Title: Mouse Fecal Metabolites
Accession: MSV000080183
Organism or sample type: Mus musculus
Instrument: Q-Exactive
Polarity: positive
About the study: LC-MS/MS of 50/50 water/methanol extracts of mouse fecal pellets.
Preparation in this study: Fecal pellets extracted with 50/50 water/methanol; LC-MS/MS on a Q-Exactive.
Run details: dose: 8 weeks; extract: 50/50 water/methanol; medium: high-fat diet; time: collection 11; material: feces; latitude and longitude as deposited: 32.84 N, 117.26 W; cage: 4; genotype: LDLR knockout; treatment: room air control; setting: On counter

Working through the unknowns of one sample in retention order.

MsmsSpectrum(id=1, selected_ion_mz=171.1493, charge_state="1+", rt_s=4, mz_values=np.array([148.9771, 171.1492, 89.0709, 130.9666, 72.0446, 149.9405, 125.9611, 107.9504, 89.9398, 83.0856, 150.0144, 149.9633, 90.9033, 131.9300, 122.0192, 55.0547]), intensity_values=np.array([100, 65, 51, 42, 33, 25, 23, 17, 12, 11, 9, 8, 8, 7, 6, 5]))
Assigned ions: 89.0709 C3H9N2O+, 72.0446 C3H6NO+. Best ion formula, uncertain: C9H19N2O+. Some main peaks are unassigned, so the spectrum may be mixed.

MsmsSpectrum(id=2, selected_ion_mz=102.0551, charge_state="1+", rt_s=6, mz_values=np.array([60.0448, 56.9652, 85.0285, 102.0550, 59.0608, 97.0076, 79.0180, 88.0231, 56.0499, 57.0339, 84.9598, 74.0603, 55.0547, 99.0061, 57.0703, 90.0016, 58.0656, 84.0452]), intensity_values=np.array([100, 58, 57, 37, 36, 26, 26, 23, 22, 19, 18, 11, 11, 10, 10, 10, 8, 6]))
The ion is C4H8NO2+.

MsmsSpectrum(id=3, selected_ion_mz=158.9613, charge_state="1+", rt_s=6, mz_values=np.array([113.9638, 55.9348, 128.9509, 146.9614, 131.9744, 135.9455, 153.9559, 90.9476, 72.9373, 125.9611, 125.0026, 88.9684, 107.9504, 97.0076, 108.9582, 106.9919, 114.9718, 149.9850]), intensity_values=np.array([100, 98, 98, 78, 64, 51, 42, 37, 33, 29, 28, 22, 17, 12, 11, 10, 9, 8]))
Likely inorganic or metal-containing ion. (p = 0.80)

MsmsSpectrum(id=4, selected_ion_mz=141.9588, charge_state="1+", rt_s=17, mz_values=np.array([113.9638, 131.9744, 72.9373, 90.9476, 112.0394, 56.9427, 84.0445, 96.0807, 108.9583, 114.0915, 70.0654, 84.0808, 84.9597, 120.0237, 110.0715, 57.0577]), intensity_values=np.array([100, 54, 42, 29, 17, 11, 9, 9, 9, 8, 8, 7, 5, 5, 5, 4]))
Reads as iron adduct ion (FeC3H4NO2+). (p = 0.97)

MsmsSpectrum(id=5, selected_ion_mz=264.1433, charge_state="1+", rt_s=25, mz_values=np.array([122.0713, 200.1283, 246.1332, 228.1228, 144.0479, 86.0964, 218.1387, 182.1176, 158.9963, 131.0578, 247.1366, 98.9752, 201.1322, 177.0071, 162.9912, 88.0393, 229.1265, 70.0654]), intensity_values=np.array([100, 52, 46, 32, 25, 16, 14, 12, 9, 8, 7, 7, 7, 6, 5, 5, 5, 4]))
Best ion formula, uncertain: C11H22NO6+. (p = 0.89)

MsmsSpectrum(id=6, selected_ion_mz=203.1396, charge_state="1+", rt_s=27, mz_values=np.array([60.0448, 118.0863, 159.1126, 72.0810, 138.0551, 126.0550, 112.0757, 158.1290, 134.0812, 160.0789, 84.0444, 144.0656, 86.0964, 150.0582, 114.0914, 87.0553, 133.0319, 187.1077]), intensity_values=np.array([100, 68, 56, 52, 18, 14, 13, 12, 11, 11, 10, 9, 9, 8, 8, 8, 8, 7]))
Likely formula C9H18N2O3 ([M+H]+, ion C9H19N2O3+). Class: Carboxylic acids and derivatives. (p = 0.83)

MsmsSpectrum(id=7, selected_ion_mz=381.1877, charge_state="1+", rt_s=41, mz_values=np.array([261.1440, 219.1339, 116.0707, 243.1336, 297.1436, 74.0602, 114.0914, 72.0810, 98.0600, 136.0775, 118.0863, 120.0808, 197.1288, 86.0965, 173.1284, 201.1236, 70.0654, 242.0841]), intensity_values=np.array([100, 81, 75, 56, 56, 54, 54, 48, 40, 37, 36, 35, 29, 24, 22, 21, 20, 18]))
Likely formula C15H28N2O9 ([M+H]+, ion C15H29N2O9+). (p = 0.84)

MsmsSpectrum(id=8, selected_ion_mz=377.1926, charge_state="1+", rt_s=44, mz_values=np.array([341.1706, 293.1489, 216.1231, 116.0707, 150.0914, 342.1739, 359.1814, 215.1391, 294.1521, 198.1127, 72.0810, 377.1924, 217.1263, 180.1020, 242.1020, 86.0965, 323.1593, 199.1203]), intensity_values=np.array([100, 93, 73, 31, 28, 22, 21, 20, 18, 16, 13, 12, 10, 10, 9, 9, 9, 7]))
Likely formula C16H28N2O8 ([M+H]+, ion C16H29N2O8+). (p = 0.89).
Candidates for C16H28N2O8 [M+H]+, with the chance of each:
  CC(C)C(NCC(=O)C(O)C(O)C(O)CO)C(=O)N1CCCC1C(=O)O (in silico) 9%
  CC(C)C(NCC1(O)OC(CO)C(O)C1O)C(=O)N1CCCC1C(=O)O (in silico) 5%
  something else 86%

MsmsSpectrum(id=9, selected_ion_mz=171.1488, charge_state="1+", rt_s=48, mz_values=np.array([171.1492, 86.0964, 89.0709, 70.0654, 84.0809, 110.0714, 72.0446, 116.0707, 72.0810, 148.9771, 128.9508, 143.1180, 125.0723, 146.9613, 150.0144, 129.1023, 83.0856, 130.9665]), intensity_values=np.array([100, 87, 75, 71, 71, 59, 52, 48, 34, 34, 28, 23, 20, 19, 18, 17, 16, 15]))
Fragment formulas: 89.0709 C3H9N2O+, 86.0964 C5H12N+, 70.0654 C4H8N+. Likely formula C9H18N2O ([M+H]+, ion C9H19N2O+). (p = 0.86)

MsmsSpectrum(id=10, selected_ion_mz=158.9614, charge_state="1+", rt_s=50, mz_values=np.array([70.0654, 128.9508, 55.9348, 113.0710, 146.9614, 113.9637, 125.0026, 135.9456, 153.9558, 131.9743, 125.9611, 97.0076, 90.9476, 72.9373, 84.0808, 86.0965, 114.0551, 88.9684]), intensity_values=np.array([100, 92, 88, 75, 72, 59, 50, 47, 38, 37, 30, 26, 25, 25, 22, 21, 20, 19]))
Reads as iron adduct ion (FeC3H5NO3+). (p = 0.97)

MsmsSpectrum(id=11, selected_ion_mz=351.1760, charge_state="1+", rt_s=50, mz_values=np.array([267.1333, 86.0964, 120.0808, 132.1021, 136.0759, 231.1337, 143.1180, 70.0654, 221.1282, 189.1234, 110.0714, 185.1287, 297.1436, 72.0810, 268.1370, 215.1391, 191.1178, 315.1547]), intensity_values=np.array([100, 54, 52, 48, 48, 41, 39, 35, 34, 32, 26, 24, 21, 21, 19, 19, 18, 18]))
Fragment formulas: 267.1333 C13H19N2O4+, 86.0964 C5H12N+. Likely formula C14H26N2O8 ([M+H]+, ion C14H27N2O8+). (p = 0.71)

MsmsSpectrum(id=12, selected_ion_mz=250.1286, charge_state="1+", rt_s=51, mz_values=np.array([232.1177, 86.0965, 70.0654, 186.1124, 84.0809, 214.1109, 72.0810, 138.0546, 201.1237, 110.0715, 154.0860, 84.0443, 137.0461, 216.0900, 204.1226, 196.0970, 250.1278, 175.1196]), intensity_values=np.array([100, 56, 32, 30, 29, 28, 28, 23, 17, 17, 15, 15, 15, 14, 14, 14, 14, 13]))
Likely formula C10H19NO6 ([M+H]+, ion C10H20NO6+). A better scan would help confirm this. (p = 0.93).
Candidates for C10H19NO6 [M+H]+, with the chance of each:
  CC(C)C(NCC(=O)C(O)C(O)CO)C(=O)O 11%
  CC(C)C(NCC1(O)OCC(O)C1O)C(=O)O (in silico) 3%
  something else 86%

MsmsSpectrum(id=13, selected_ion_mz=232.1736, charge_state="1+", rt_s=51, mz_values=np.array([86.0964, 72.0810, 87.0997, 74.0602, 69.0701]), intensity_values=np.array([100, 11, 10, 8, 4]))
Tentatively H-Ile-Val-OH, CCC(C)C(N)C(=O)NC(C(=O)O)C(C)C or a related isomer (C11H22N2O3, [M+H]+). Class: Carboxylic acids and derivatives. What was isolated is the M+1 isotope of that ion. (p = 0.54)

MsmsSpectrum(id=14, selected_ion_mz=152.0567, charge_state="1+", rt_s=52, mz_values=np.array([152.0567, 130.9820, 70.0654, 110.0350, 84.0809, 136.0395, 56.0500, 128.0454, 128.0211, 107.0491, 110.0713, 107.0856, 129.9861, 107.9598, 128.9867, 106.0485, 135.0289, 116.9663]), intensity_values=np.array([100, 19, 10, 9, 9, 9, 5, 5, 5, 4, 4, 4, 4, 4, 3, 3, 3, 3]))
Fragments: 110.0350 C4H4N3O+, 56.0500 C3H6N+. The ion is C5H6N5O+.

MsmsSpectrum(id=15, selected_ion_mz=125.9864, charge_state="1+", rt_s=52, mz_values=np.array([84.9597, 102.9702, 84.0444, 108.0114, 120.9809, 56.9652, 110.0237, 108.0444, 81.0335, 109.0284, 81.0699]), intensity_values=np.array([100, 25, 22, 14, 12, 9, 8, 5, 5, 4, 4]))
Reads as calcium adduct ion (CaC3H4NO2+). (p = 0.65)

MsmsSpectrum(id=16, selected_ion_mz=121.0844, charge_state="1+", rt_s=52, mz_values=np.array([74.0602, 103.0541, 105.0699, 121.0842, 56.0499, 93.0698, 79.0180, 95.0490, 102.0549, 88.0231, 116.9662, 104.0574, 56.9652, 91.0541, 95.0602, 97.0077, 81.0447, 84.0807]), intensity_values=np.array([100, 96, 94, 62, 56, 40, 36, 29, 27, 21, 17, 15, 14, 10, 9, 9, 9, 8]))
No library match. No confident formula. Fragments with one fitting formula: 84.0807 C5H10N+, 74.0602 C3H8NO+.

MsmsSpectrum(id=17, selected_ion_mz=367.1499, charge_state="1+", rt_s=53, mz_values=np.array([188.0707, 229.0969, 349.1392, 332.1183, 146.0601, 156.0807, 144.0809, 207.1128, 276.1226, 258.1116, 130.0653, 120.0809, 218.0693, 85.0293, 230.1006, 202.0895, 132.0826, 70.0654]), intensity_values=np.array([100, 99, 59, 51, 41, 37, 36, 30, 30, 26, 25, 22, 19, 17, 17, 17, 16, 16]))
[M+H]+ of C17H22N2O7; probably 1-beta-D-Glucopyranosyl-L-tryptophan, NC(Cc1cn(C2OC(CO)C(O)C(O)C2O)c2ccccc12)C(=O)O or a near isomer. (p = 0.84).
Candidates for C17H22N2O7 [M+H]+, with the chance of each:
  Tryptophan 2-C-mannoside, NC(Cc1c(C2OC(CO)C(O)C(O)C2O)[nH]c2ccccc12)C(=O)O 30%
  1-beta-D-Glucopyranosyl-L-tryptophan, NC(Cc1cn(C2OC(CO)C(O)C(O)C2O)c2ccccc12)C(=O)O 22%
  O=C(O)C1Cc2c([nH]c3ccccc23)C(C(O)C(O)C(O)C(O)CO)N1 3%
  something else 45%

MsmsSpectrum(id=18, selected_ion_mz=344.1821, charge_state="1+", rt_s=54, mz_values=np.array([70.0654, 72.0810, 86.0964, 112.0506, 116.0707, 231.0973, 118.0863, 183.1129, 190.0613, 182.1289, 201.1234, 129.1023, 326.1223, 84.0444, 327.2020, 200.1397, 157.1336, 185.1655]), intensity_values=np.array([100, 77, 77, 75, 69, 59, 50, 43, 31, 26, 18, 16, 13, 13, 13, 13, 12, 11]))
Fragments: 86.0964 C5H12N+, 72.0810 C4H10N+, 70.0654 C4H8N+. Tentatively Leu-Asp-Pro, CC(C)CC(N)C(=O)NC(CC(=O)O)C(=O)N1CCCC1C(=O)O or a related isomer (C15H25N3O6, [M+H]+). (p = 0.51).
Candidates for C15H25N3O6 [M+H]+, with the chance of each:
  Leu-Asp-Pro, CC(C)CC(N)C(=O)NC(CC(=O)O)C(=O)N1CCCC1C(=O)O 18%
  Ile-Asp-Pro, CCC(C)C(N)C(=O)NC(CC(=O)O)C(=O)N1CCCC1C(=O)O 8%
  something else 74%

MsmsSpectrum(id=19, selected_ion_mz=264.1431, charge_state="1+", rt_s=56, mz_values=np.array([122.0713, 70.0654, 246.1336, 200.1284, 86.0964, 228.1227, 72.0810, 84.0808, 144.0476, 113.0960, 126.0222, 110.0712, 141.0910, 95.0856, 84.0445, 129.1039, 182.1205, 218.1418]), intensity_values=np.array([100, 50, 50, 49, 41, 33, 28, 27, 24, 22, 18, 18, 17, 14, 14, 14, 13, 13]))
Best ion formula, uncertain: C11H22NO6+. (p = 0.89)

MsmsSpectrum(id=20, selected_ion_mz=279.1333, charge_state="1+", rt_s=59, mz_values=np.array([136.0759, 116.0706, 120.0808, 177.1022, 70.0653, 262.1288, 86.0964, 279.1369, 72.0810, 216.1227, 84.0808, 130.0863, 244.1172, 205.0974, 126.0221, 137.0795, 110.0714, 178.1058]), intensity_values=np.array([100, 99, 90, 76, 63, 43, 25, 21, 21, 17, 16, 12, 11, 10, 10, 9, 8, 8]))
Fragment formulas: 177.1022 C10H13N2O+, 136.0759 C8H10NO+, 120.0808 C8H10N+, 116.0706 C5H10NO2+, 86.0964 C5H12N+, 70.0653 C4H8N+. [M+H]+ of C14H18N2O4; probably tyrosyl-proline, NC(Cc1ccc(O)cc1)C(=O)N1CCCC1C(=O)O or a near isomer. (p = 0.89).
Candidates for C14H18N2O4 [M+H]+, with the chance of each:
  tyrosyl-proline, NC(Cc1ccc(O)cc1)C(=O)N1CCCC1C(=O)O 89%
  something else 11%

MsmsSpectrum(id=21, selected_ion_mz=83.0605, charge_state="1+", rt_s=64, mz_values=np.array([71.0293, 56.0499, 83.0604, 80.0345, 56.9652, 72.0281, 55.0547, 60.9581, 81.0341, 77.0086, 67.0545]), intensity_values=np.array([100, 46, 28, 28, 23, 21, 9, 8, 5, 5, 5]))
Best ion formula, uncertain: C4H7N2+. The call may need more than this one scan. Some main peaks are unassigned, so the spectrum may be mixed.

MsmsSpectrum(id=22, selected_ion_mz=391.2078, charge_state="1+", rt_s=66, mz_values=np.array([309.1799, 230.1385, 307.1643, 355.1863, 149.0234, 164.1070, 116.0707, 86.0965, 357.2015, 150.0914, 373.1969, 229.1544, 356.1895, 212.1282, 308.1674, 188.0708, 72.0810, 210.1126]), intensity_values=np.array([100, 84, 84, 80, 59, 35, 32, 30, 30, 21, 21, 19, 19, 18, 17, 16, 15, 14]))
Likely formula C17H30N2O8 ([M+H]+, ion C17H31N2O8+). Class: Carboxylic acids and derivatives. (p = 0.88).
Candidates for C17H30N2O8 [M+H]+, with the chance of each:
  CC(C)CC(NCC(=O)C(O)C(O)C(O)CO)C(=O)N1CCCC1C(=O)O (in silico) 17%
  CCC(C)C(NCC(=O)C(O)C(O)C(O)CO)C(=O)N1CCCC1C(=O)O (in silico) 3%
  something else 80%

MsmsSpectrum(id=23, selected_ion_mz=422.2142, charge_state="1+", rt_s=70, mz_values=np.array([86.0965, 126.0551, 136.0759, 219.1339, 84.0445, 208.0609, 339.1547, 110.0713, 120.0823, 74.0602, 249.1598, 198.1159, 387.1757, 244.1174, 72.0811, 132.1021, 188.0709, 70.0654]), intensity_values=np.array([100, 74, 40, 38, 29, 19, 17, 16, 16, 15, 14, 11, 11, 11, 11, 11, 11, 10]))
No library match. No confident formula. Neutral losses: H2O + NH3 to 387.1757, C8H13NO5 to 219.1339. Fragments with one fitting formula: 86.0965 C5H12N+, 84.0445 C4H6NO+, 74.0602 C3H8NO+. Often a marker: 86.0965 (leucine or isoleucine immonium), 84.0445 (glutamate or glutamine fragment); isomers are possible.

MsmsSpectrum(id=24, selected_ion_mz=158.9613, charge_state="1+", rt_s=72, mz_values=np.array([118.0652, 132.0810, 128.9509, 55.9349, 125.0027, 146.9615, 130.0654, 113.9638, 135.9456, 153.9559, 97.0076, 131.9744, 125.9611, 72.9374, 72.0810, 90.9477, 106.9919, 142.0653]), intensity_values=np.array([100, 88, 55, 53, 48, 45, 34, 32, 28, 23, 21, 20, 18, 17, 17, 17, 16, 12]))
Reads as iron adduct ion (FeC3H5NO3+). (p = 0.97)

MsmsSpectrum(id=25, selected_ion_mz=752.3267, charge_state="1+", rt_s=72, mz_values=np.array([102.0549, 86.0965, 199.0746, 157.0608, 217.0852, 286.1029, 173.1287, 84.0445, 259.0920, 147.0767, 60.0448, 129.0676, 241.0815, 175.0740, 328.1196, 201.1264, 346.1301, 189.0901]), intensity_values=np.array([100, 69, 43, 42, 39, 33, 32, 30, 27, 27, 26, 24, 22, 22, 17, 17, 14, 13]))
Best ion formula, uncertain: C29H50N7O16+. (p = 0.62)
